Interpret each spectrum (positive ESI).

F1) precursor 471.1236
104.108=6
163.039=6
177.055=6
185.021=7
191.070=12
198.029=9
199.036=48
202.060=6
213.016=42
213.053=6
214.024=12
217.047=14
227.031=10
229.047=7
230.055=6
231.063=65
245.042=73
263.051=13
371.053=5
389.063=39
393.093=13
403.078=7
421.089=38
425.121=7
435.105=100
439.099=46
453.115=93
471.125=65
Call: Best ion formula, uncertain: C22H24NaO10+. RT 3.9 min.
Annotated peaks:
  163.039 C9H7O3+
  177.055 C10H9O3+
  185.021 C9H6NaO3+
  191.070 C11H11O3+
  199.036 C10H8NaO3+
  213.016 C10H6NaO4+
  213.053 C11H10NaO3+
  214.024 C10H7NaO4+•
  217.047 C10H10NaO4+
  227.031 C11H8NaO4+
  229.047 C11H10NaO4+
  231.063 C11H12NaO4+
  245.042 C11H10NaO5+
  425.121 C21H22NaO8+
  453.115 C22H22NaO9+
  471.125 precursor

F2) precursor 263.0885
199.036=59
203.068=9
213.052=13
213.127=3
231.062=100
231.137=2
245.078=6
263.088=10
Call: C12H16NaO5+; most likely C12H16O5 as [M+Na]+. No structure assigned. This scan alone may not settle the call. RT 3.8 min.
Annotated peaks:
  203.068 C10H12NaO3+
  231.062 C11H12NaO4+
  245.078 C12H14NaO4+
  263.088 precursor

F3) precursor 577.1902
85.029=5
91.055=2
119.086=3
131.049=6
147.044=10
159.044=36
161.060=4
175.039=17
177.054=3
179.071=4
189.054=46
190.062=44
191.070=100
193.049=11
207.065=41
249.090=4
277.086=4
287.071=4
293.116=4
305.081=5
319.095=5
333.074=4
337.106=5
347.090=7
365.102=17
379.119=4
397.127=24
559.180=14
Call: Best ion formula, uncertain: C28H33O13+. RT 3.8 min.
Annotated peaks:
  85.029 C4H5O2+
  131.049 C9H7O+
  147.044 C9H7O2+
  159.044 C10H7O2+
  161.060 C10H9O2+
  175.039 C10H7O3+
  179.071 C10H11O3+
  189.054 C11H9O3+
  190.062 C11H10O3+•
  191.070 C11H11O3+
  193.049 C10H9O4+
  207.065 C11H11O4+
  277.086 C18H13O3+
  305.081 C19H13O4+
  365.102 C21H17O6+
  559.180 C28H31O12+

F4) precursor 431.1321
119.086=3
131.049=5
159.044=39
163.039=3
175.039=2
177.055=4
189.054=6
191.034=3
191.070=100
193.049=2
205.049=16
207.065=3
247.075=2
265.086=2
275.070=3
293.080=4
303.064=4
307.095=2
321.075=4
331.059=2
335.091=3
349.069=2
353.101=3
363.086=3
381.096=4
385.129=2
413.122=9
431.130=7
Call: Reads as calcium adduct ion (CaC16H27N2O9+). RT 3.8 min.

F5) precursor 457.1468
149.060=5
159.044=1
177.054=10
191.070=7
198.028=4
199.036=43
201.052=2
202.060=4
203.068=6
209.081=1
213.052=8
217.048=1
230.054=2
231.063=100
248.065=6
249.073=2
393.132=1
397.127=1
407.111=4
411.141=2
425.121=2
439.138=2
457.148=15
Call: Best ion formula, uncertain: C22H26NaO9+. This ion alone may not settle the call. RT 3.9 min.
Annotated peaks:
  149.060 C9H9O2+
  177.054 C10H9O3+
  191.070 C11H11O3+
  199.036 C10H8NaO3+
  203.068 C10H12NaO3+
  213.052 C11H10NaO3+
  231.063 C11H12NaO4+
  457.148 precursor

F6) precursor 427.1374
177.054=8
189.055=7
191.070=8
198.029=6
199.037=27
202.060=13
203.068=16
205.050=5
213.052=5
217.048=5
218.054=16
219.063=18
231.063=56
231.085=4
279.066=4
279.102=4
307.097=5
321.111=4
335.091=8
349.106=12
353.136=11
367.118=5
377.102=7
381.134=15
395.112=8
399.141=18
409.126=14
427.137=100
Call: Reads as calcium adduct ion (CaC18H26N3O5Na+). RT 3.9 min.

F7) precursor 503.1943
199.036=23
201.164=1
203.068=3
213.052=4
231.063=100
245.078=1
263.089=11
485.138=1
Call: Candidate ion formulas, none certain: C17H36NaO15+ (91% of fragment height). RT 3.8 min.

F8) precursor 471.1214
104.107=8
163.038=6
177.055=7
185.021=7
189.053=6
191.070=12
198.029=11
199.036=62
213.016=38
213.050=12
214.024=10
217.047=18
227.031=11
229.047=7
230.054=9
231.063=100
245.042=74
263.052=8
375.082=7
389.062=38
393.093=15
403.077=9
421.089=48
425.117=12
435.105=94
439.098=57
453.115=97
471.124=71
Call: Neutral losses: CH2O2 to 425.117. Fragments with one fitting formula: 104.107 C5H14NO+. RT 3.8 min.

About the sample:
Source: Stachytarpheta cayennensis
Mass spectrometer: Q Exactive
Sample: method: C18 reverse phase, positive mode, Q Exactive; latitude and longitude as deposited: 21.59 N, 157.96 W; extract: methanol-water (4:1); material: plant
Project: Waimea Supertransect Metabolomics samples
